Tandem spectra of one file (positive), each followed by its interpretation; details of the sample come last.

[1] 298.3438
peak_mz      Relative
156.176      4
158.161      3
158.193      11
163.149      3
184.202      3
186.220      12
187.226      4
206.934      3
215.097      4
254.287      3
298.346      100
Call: Best ion formula, uncertain: C20H44N+. This scan alone may not settle the call. Elutes at 6.3 min.

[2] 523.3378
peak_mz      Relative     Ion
95.089       4
97.107       3
98.989       23
109.103      4            C8H13+
111.083      2
121.107      2
155.012      100
156.014      8
157.007      2
193.032      3
211.050      3
219.107      2
229.044      4
295.298      3
313.310      3
314.106      2
331.335      2
361.090      3
369.332      57
370.342      19
371.341      5
391.278      3
449.300      2
459.788      3
505.331      3
521.311      3
Call: Likely the lipid LPG 20:0 (C26H53O9P, [M+H-H2O]+). Elutes at 7.5 min.

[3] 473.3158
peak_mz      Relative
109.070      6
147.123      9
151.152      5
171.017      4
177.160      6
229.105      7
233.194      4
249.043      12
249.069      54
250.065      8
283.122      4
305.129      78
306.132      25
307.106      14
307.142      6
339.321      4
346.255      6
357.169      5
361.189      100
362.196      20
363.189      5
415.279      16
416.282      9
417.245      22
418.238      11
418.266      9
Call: The ion is C29H46O3P+. This scan alone may not settle the call. Elutes at 8.4 min.

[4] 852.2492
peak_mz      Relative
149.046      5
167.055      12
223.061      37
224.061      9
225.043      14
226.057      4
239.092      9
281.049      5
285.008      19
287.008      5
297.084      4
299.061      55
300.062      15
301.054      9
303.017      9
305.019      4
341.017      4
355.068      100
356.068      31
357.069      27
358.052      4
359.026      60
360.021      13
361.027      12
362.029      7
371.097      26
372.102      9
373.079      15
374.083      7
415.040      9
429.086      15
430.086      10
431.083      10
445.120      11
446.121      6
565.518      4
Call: Likely siloxane background ion. Elutes at 9.4 min.

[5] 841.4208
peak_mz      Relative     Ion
107.054      28
108.054      7
121.067      5            C8H9O+
149.062      12
163.113      27           C11H15O+
171.064      5            C8H11O4+
191.112      4
201.092      8            C13H13O2+
204.105      5
205.122      15           C13H17O2+
219.180      9
220.179      5
231.099      8
249.126      6            C18H17O+
349.129      5            C18H21O7+
397.159      7            C30H21O+
415.111      5
415.171      20           C30H23O2+
416.171      8
457.186      7            C25H29O8+
563.090      5
563.227      100          C32H35O9+
564.137      6
564.235      34
565.158      7
565.216      5
565.254      5
619.223      7            C34H35O11+
619.287      50           C36H43O9+
620.251      6
620.309      11
621.285      8            C39H41O7+
675.355      11
676.360      8
711.274      8
767.296      5
Call: Tentatively CC(C)(C)c1cc(CCC(=O)OCC(COC(=O)CCc2ccc(O)cc2)(COC(=O)CCc2ccc(O)cc2)COC(=O)CCc2ccc(O)cc2)cc(C(C)(C)C)c1O (C49H60O12, [M+H]+). Likely class: Carboxylic acids and derivatives. Elutes at 9.7 min.
Possible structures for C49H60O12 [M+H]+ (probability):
CC(C)(C)c1cc(CCC(=O)OCC(COC(=O)CCc2ccc(O)cc2)(COC(=O)CCc2ccc(O)cc2)COC(=O)CCc2ccc(O)cc2)cc(C(C)(C)C)c1O: 61%
none of these: 39%

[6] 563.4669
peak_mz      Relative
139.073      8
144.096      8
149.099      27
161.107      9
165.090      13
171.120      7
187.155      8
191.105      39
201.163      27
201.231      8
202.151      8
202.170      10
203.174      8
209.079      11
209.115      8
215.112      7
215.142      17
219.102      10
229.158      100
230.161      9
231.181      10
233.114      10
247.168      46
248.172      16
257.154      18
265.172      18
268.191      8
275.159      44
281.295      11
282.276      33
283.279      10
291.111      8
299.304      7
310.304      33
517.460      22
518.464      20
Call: The ion is C35H63O5+. This scan alone may not settle the call. Elutes at 9.8 min.

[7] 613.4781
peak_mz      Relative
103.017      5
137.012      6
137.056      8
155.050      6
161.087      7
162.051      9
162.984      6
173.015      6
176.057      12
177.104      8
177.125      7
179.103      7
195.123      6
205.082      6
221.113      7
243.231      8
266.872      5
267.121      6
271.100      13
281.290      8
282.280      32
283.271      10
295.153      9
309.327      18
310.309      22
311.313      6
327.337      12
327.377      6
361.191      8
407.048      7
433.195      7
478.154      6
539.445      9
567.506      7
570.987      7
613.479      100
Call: Tentative formulas, best first: C34H65N2O7+, score 0.09. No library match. Elutes at 11.7 min.

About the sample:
Species: Bacillus subtilis
Acquired on: maXis
Run details: genotype: morphotype T; strain: EA-CB0015
Dataset: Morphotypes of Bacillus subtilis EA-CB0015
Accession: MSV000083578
